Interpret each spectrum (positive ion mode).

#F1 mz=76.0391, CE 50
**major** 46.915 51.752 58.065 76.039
Tentative composition C2H6NO2+. This scan alone may not settle the call. Retention time: 18.6 min.

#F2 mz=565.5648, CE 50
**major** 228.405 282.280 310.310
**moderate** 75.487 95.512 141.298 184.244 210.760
Ion C36H73N2O2+, likely [M+H]+ of C36H72N2O2; structure open. This scan alone may not settle the call. Estimated probability 0.89. Retention time: 18.6 min.
Possible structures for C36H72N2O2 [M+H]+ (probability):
  N-[2-(hexadecanoylamino)ethyl]octadecanamide, CCCCCCCCCCCCCCCCCC(=O)NCCNC(=O)CCCCCCCCCCCCCCC: 0.30
  CCCCCCCCCCCCCCCC(=O)NCCN(CC)C(=O)CCCCCCCCCCCCCCC (in silico): 0.04
  something else: 0.66
Annotated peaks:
  282.280: C18H36NO+
  310.310: C20H40NO+

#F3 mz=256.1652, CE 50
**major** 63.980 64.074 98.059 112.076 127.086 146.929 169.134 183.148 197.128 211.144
Tentative composition C12H22N3O3+. Class: Carboxylic acids and derivatives. Estimated probability 0.52. Retention time: 18.6 min.
Possible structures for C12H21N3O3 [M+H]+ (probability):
  CC(C)CN1CC2OCC(=O)N(CC(N)=O)C2C1: 0.11
  something else: 0.89
Annotated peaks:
  98.059: C5H8NO+
  112.076: C6H10NO+
  127.086: C6H11N2O+
  169.134: C9H17N2O+
  183.148: C10H19N2O+
  197.128: C10H17N2O2+
  211.144: C11H19N2O2+

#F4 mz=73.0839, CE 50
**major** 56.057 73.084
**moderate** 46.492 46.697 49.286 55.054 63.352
The ion is C4H10N+. What was isolated is the M+1 isotope of that ion. Retention time: 18.6 min.

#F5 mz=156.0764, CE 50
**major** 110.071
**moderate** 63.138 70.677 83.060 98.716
[M+H]+ of C6H9N3O2; best candidate, uncertain: histidine, NC(Cc1c[nH]cn1)C(=O)O. Class: Carboxylic acids and derivatives. Estimated probability 0.55. Retention time: 18.6 min.
Possible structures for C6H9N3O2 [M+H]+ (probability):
  histidine, NC(Cc1c[nH]cn1)C(=O)O: 0.55
  something else: 0.45
Annotated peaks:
  83.060: C4H7N2+
  110.071: C5H8N3+

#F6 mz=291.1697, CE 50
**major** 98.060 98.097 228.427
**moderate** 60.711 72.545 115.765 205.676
Ion C16H23N2O3+, likely [M+H]+ of C16H22N2O3; structure open. Class: Benzene and substituted derivatives. Estimated probability 0.95. Retention time: 18.6 min.
Possible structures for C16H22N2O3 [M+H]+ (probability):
  ethyl piperidinoacetylaminobenzoate, CCOC(=O)c1ccc(NC(=O)CN2CCCCC2)cc1: 0.38
  something else: 0.62
Annotated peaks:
  98.060: C5H8NO+
  98.097: C6H12N+

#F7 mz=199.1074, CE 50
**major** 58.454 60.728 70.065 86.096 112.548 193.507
The ion is C9H15N2O3+. Much of the strong signal is not assigned to this ion. Retention time: 18.6 min.

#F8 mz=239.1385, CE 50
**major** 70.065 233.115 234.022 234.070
Tentative composition C12H19N2O3+. Much of the strong signal is not assigned to this ion. Retention time: 18.6 min.

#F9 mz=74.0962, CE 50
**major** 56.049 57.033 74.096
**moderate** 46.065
Ion C4H12N+, likely [M+H]+ of C4H11N; structure open. The spectrum may be mixed. Retention time: 18.6 min.

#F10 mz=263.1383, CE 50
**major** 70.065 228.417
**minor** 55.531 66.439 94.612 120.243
Ion C14H19N2O3+, likely [M+H]+ of C14H18N2O3; structure open. This scan alone may not settle the call. Estimated probability 0.81. Retention time: 18.6 min.
Possible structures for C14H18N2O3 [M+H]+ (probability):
  Prolylyphenylalanine, O=C(O)C(Cc1ccccc1)NC(=O)C1CCCN1: 0.10
  something else: 0.90
Annotated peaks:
  70.065: C4H8N+

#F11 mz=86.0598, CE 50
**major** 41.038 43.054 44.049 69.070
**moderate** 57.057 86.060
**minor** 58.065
Ion C4H8NO+, likely [M+H]+ of C4H7NO; structure open. Estimated probability 0.90. The spectrum may be mixed. Retention time: 18.6 min.
Possible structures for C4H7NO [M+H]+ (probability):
  pyrrolidin-3-one, O=C1CCNC1: 0.10
  2-methylazetidin-3-one, CC1NCC1=O: 0.03
  something else: 0.87
Annotated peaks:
  41.038: C3H5+
  43.054: C3H7+
  44.049: C2H6N+
  58.065: C3H8N+
  86.060: precursor

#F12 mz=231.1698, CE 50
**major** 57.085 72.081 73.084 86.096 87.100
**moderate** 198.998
Ion C11H23N2O3+, likely [M+H]+ of C11H22N2O3; structure open. Class: Carboxylic acids and derivatives. Estimated probability 0.96. Retention time: 18.6 min.
Possible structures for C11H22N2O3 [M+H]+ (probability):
  Valylleucine, CC(C)CC(NC(=O)C(N)C(C)C)C(=O)O: 0.13
  ValylIsoleucine, CCC(C)C(NC(=O)C(N)C(C)C)C(=O)O: 0.09
  something else: 0.78
Annotated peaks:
  72.081: C4H10N+
  86.096: C5H12N+

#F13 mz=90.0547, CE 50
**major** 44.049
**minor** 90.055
[M+H]+ of C3H7NO2; best candidate, uncertain: Alanine, CC(N)C(=O)O. Class: Carboxylic acids and derivatives. Estimated probability 0.51. Retention time: 18.6 min.
Possible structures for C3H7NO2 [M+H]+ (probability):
  Alanine, CC(N)C(=O)O: 0.51
  Sarcosine, CNCC(=O)O: 0.13
  something else: 0.36
Annotated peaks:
  44.049: C2H6N+
  90.055: precursor

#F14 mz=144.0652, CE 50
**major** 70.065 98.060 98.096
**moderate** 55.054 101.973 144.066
Ion C6H10NO3+, likely [M+H]+ of C6H9NO3; structure open. Estimated probability 0.91. The spectrum may be mixed. Retention time: 18.6 min.
Annotated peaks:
  55.054: C4H7+
  70.065: C4H8N+
  98.060: C5H8NO+
  144.066: precursor

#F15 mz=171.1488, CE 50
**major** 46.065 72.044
Ion C9H19N2O+, likely [M+H]+ of C9H18N2O; structure open. This scan alone may not settle the call. Estimated probability 0.76. Retention time: 18.6 min.
Possible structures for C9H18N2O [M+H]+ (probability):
  3-Cyclohexyl-1,1-dimethylurea, CN(C)C(=O)NC1CCCCC1: 0.14
  something else: 0.86
Annotated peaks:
  46.065: C2H8N+
  72.044: C3H6NO+

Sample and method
Species: Escherichia coli
MS platform: Thermo Orbitrap Exploris 240
Strain: clinical isolate
Treatment: untreated growth control
Time: 4 h
Material: culture supernatant
Dataset: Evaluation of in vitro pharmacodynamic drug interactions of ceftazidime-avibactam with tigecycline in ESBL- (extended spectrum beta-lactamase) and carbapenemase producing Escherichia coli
